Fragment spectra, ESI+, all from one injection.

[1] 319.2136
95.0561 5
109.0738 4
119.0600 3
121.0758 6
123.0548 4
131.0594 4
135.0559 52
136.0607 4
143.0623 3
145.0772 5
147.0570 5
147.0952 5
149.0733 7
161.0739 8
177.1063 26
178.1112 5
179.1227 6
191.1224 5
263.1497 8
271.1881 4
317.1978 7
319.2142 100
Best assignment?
Neutral losses: C4H8 to 263.1497. By mass alone: 121.0758 C7H9N2+, 119.0600 C7H7N2+. No formula scored well. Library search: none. RT 322 s.

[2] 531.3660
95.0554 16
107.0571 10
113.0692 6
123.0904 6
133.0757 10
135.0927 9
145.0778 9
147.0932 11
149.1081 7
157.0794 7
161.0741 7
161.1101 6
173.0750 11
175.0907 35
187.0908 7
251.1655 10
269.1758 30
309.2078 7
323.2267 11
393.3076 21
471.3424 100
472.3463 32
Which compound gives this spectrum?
Neutral losses: C2H4O2 to 471.3424. By mass alone: 133.0757 C8H9N2+. No formula scored well. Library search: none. RT 329 s.

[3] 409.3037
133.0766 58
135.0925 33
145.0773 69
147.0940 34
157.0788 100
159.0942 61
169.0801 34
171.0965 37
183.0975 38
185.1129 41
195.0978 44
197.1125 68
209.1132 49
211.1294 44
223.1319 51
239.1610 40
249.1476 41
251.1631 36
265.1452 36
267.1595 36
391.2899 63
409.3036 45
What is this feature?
No formula scored well. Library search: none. RT 332 s.

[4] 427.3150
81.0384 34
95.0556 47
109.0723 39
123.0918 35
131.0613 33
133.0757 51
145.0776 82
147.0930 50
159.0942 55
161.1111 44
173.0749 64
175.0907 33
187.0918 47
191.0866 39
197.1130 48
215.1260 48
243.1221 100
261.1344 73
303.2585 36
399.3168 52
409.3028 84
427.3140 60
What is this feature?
Neutral losses: H2O to 409.3028. By mass alone: 133.0757 C8H9N2+, 123.0918 C7H11N2+. No formula scored well. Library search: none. RT 337 s.

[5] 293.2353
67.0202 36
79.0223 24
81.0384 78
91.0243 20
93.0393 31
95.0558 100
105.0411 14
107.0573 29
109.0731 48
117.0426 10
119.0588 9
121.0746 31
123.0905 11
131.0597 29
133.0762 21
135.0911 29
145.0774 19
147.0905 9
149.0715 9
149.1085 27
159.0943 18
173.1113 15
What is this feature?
By mass alone: 133.0762 C8H9N2+. No formula scored well. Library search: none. RT 335 s.

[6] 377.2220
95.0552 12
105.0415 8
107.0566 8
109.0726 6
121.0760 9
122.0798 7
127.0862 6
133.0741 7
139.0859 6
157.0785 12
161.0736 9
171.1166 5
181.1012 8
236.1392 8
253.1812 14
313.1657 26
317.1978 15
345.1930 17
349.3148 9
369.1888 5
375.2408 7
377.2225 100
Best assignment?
By mass alone: 171.1166 C13H15+, 121.0760 C7H9N2+. No formula scored well. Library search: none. RT 318 s.

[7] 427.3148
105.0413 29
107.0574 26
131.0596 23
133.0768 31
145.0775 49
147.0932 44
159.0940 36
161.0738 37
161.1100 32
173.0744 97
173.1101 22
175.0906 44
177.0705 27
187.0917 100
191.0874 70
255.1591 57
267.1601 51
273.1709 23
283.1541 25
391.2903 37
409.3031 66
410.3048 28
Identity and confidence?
Neutral losses: H2O to 409.3031. By mass alone: 131.0596 C8H7N2+. No formula scored well. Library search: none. RT 342 s.

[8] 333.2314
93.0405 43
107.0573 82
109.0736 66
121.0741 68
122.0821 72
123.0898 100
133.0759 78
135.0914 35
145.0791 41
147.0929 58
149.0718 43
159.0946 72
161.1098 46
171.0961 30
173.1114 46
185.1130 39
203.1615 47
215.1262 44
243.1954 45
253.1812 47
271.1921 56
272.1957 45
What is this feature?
By mass alone: 135.0914 C8H11N2+, 133.0759 C8H9N2+. No formula scored well. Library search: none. RT 337 s.

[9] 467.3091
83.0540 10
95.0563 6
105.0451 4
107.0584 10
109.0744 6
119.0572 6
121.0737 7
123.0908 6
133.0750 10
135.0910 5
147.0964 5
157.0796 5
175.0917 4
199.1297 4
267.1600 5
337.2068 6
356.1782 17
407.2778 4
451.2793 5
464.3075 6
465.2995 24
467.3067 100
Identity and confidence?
By mass alone: 135.0910 C8H11N2+, 123.0908 C7H11N2+, 105.0451 C6H5N2+. No formula scored well. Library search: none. RT 333 s.

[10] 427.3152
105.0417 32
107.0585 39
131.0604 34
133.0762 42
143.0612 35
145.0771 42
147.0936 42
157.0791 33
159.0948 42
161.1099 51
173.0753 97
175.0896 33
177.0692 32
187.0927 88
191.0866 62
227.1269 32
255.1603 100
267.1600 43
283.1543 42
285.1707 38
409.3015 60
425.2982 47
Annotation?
By mass alone: 133.0762 C8H9N2+, 131.0604 C8H7N2+. No formula scored well. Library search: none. RT 343 s.

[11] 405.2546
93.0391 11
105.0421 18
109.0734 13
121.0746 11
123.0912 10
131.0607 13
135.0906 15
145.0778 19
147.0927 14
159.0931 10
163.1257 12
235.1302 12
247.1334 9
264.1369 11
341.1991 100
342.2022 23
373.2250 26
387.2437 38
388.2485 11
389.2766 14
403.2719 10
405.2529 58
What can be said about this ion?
Neutral losses: H2O to 387.2437. By mass alone: 131.0607 C8H7N2+, 123.0912 C7H11N2+. No formula scored well. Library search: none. RT 324 s.

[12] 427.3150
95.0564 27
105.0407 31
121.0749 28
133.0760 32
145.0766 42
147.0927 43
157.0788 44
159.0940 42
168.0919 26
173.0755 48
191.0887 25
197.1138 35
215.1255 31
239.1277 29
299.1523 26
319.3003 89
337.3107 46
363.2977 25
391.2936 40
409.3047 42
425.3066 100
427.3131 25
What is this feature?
Neutral losses: H2O to 409.3047, 2 H2O to 391.2936, CH2O2 + H2O to 363.2977. By mass alone: 133.0760 C8H9N2+. No formula scored well. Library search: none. RT 332 s.

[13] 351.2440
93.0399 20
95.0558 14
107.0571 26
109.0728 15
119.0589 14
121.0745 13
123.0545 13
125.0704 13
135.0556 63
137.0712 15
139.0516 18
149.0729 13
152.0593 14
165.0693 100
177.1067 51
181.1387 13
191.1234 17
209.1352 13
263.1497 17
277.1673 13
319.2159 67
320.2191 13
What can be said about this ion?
Ion formula probably C23H31N2O+. A better scan would help confirm this. RT 324 s.

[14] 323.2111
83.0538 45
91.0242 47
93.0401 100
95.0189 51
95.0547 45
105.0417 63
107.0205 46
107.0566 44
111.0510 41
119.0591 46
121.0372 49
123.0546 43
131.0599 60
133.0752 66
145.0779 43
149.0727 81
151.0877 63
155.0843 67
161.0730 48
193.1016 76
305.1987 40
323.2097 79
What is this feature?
Neutral losses: H2O to 305.1987. By mass alone: 133.0752 C8H9N2+, 131.0599 C8H7N2+. No formula scored well. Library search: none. RT 317 s.

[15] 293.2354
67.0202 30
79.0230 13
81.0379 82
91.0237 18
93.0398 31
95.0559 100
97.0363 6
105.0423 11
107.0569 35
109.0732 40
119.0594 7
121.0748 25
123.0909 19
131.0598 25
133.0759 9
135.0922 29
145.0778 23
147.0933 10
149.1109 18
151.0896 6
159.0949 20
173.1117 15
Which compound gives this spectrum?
By mass alone: 135.0922 C8H11N2+. No formula scored well. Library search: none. RT 336 s.

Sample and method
Sample origin: Agaricus thiersii
Instrument: impact HD
Study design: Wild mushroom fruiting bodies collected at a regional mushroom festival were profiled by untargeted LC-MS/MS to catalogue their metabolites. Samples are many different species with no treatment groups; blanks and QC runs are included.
Material: mushroom fruiting body tissue
Extract: methanol
Setting: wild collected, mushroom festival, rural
Study: Mount Pisgah Mushrooms 2019 Samples
Keywords: Mushrooms, Mount Pisgah
